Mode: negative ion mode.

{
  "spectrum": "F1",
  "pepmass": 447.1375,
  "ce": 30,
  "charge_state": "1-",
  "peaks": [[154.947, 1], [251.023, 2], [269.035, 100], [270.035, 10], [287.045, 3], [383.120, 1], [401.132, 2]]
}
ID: Tentative formulas, best first: C25H23N2O4S-, score 0.28; C22H27N2O4S2-, score 0.10. Elutes at 827 s.

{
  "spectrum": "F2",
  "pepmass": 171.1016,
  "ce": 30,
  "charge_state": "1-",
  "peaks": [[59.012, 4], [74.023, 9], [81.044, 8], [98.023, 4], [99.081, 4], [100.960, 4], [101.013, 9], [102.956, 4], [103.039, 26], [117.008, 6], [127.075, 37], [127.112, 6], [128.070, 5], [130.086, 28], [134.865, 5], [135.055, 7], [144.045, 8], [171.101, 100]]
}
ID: Best ion formula, uncertain: C9H15O3-. The spectrum may be mixed. Elutes at 840 s.

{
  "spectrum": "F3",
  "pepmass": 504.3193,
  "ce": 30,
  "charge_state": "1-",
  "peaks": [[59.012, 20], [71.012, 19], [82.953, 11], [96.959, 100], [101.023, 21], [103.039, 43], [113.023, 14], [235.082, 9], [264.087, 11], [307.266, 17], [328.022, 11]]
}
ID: By mass alone: 103.039 C4H7O3-, 71.012 C3H3O2-, 59.012 C2H3O2-. Elutes at 835 s.

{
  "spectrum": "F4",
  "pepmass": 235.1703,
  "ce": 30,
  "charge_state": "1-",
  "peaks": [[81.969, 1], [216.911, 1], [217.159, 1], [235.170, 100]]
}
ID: Best ion formula, uncertain: C15H23O2-. Elutes at 829 s.

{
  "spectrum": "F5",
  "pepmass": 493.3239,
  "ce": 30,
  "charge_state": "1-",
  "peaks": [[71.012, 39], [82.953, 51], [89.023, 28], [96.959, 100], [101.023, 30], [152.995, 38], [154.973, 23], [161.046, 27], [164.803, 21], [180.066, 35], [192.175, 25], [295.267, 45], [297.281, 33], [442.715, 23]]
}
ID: By mass alone: 101.023 C4H5O3-, 89.023 C3H5O3-, 71.012 C3H3O2-. The spectrum may be mixed. Elutes at 836 s.

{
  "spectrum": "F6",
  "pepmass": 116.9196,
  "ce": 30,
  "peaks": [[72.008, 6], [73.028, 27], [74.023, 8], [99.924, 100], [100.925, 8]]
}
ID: No annotation. The spectrum may be mixed. Elutes at 831 s.

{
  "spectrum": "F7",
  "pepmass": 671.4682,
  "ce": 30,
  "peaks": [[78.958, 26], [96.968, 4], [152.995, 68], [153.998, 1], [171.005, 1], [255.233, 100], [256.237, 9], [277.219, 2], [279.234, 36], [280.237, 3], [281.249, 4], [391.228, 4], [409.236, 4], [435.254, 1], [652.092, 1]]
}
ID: The ion is C37H68O8P-. Elutes at 828 s.

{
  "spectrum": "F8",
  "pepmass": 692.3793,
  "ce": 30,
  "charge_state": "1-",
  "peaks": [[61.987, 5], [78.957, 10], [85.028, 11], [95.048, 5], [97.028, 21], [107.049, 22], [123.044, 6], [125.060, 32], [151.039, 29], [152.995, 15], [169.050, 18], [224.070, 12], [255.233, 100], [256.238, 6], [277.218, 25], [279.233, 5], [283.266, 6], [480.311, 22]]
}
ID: Best ion formula, uncertain: C33H59NO12P-. (p = 0.58). Elutes at 822 s.
Peaks: 224.070 C14H10NO2-; 169.050 C8H9O4-; 152.995 C3H6O5P-; 151.039 C8H7O3-; 125.060 C7H9O2-; 123.044 C7H7O2-; 107.049 C7H7O-; 97.028 C5H5O2-; 95.048 C6H7O-; 85.028 C4H5O2-; 78.957 O3P-

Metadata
Organism: Mus musculus
Acquired on: Thermo Q Exactive Orbitrap
Study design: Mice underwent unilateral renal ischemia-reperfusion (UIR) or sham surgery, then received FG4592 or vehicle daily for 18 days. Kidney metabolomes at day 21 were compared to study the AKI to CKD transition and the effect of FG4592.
Run details: material: kidney; strain: C57BL/6; method: negative mode; treatment: sham surgery; time: day 21 after surgery
Project: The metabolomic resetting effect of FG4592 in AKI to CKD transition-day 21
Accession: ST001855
